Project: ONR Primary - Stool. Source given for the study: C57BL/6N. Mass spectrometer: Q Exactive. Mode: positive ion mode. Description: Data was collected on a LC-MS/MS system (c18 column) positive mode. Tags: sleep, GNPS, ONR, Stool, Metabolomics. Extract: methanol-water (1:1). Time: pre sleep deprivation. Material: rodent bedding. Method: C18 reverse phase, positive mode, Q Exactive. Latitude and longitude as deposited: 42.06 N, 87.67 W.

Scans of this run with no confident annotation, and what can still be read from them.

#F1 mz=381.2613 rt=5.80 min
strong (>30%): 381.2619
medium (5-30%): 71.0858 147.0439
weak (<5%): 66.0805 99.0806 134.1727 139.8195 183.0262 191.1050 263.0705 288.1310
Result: The ion is C20H38NaO5+. This ion alone may not settle the call.

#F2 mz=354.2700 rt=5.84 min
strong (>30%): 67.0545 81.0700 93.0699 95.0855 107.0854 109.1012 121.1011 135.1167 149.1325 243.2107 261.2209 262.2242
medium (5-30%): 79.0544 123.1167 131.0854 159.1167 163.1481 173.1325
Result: Low-mass fragments fit 135.1167 C10H15+, 121.1011 C9H13+, 109.1012 C8H13+, 107.0854 C8H11+, 95.0855 C7H11+, 93.0699 C7H9+, 81.0700 C6H9+, 67.0545 C5H7+.

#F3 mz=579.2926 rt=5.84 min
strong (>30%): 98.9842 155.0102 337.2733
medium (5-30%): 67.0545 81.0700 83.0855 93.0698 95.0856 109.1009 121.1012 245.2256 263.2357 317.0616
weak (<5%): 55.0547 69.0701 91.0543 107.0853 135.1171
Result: Best ion formula, uncertain: C27H48O11P+. Class: Glycerophospholipids. Estimated probability 0.81.

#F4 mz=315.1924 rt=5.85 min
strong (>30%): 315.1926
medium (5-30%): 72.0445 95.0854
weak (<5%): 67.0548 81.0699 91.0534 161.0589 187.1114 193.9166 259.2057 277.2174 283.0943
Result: The ion is C18H28NaO3+. This ion alone may not settle the call. Estimated probability 0.98.

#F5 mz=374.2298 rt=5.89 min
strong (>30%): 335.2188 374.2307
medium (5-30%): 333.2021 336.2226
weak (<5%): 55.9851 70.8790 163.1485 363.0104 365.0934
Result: Best ion formula, uncertain: C20H33NNaO4+. A better scan would help confirm this.

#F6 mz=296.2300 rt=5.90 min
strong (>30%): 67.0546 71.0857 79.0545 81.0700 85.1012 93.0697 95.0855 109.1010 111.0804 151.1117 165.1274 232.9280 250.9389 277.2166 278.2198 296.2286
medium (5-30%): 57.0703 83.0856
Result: A weak lead: FA 18:3;O, C18H30O3, [M+H]+. The selected precursor is its M+1 isotope peak. Estimated probability 0.52.

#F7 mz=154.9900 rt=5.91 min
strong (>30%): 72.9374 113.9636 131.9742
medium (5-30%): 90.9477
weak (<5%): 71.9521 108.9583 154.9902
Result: Likely inorganic or metal-containing ion. Estimated probability 0.80.

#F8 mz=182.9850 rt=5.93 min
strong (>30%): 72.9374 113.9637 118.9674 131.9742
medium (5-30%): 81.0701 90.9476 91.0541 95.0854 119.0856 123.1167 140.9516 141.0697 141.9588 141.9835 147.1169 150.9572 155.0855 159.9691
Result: Likely inorganic or metal-containing ion. Estimated probability 0.80.

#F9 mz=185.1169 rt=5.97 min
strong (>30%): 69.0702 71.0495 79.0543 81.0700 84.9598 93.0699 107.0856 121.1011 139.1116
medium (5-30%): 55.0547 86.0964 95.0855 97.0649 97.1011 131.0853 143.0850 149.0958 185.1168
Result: Losses from the precursor: 2 H2O to 149.0958, CH2O2 to 139.1116, 3 H2O to 131.0853, CH2O2 + H2O to 121.1011. Low-mass fragments fit 139.1116 C9H15O+, 121.1011 C9H13+, 107.0856 C8H11+, 93.0699 C7H9+, 81.0700 C6H9+, 79.0543 C6H7+, 71.0495 C4H7O+, 69.0702 C5H9+.

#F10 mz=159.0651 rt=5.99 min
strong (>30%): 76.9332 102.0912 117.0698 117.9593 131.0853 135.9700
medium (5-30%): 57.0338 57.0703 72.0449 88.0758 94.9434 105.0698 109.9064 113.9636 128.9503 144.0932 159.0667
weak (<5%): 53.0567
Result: Likely inorganic or metal-containing ion. A better scan would help confirm this. Estimated probability 0.78.

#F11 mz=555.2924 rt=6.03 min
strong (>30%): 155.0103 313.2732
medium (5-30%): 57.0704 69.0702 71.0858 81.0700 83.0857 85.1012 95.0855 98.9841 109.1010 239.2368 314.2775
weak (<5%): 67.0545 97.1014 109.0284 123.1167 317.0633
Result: Likely the lipid LPI 16:0 (C25H49O12P, [M+H-H2O]+). Estimated probability 0.83.

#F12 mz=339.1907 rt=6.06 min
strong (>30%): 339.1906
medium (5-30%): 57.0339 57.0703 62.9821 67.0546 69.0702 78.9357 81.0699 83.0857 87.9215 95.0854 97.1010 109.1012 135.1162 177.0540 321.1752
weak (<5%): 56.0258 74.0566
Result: Low-mass fragments fit 135.1162 C10H15+, 109.1012 C8H13+, 97.1010 C7H13+, 95.0854 C7H11+, 83.0857 C6H11+, 81.0699 C6H9+, 69.0702 C5H9+, 57.0339 C3H5O+.

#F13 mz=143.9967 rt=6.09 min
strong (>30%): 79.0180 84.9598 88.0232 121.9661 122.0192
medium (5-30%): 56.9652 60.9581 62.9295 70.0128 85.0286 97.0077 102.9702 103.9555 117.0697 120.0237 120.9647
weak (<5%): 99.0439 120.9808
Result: Low-mass fragments fit 79.0180 C5H3O+.

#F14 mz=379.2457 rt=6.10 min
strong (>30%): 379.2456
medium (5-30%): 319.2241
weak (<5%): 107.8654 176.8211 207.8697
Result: Best ion formula, uncertain: C20H36NaO5+.

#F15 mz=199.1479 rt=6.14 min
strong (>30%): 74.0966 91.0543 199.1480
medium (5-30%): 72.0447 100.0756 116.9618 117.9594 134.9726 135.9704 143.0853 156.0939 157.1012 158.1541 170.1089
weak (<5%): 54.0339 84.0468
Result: Best ion formula, uncertain: C15H19+.

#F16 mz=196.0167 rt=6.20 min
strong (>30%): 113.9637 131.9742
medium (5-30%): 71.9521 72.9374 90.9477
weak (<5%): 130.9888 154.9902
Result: Likely inorganic or metal-containing ion. Estimated probability 0.80.

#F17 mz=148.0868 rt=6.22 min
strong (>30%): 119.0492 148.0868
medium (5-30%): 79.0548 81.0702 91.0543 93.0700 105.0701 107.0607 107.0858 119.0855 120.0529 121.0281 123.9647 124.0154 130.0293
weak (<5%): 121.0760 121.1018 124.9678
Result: Ion C8H10N3+, likely [M+H]+ of C8H9N3; structure open.

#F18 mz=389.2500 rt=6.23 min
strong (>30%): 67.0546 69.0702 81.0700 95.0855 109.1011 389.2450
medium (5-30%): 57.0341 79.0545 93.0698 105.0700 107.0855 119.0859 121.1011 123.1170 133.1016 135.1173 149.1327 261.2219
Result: Low-mass fragments fit 121.1011 C9H13+, 109.1011 C8H13+, 107.0855 C8H11+, 95.0855 C7H11+, 93.0698 C7H9+, 81.0700 C6H9+, 69.0702 C5H9+, 67.0546 C5H7+.

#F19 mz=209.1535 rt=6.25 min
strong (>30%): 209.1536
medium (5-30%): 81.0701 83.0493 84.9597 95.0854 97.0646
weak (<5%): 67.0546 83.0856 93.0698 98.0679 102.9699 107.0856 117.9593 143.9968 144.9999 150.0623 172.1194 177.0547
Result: The ion is C13H21O2+. Estimated probability 0.92.
Structure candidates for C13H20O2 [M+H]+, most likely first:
  CC(=O)C=CC12OC1(C)CCCC2(C)C, p=0.32
  CC(=O)OC1=CC2CCCCC2(C)CC1, p=0.06
  CC(=O)OC1=CCC2(C)CCCCC2C1, p=0.04
  none of these, p=0.58

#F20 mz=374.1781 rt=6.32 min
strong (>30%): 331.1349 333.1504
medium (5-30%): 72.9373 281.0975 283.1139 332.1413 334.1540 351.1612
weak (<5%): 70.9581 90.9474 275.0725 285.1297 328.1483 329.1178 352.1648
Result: Likely metal adduct ion. Estimated probability 0.58.

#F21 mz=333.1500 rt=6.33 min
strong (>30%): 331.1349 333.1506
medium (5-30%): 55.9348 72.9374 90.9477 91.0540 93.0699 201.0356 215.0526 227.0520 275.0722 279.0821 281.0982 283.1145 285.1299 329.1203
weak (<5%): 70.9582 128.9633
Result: Low-mass fragments fit 93.0699 C7H9+, 91.0540 C7H7+.

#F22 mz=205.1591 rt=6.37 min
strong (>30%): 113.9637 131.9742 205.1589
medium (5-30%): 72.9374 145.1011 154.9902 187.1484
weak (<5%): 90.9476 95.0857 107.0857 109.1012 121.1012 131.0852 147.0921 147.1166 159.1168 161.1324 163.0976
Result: The ion is C14H21O+. Much of the strong signal is not assigned to this ion.

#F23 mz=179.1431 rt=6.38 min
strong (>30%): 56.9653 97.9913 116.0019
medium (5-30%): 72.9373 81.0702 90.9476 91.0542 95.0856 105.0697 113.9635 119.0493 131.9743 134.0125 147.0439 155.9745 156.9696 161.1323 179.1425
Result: The ion is C12H19O+. A better scan would help confirm this. Much of the strong signal is not assigned to this ion.

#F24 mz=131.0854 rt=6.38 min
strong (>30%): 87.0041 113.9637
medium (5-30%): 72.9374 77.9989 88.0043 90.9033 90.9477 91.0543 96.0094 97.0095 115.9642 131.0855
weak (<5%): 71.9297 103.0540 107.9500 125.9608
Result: Best ion formula, uncertain: C10H11+. Much of the strong signal is not assigned to this ion.

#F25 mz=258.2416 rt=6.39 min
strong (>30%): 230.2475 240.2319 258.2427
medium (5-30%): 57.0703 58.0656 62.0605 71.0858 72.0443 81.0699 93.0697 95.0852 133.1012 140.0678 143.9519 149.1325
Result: Best ion formula, uncertain: C15H32NO2+. A better scan would help confirm this. Estimated probability 0.69.
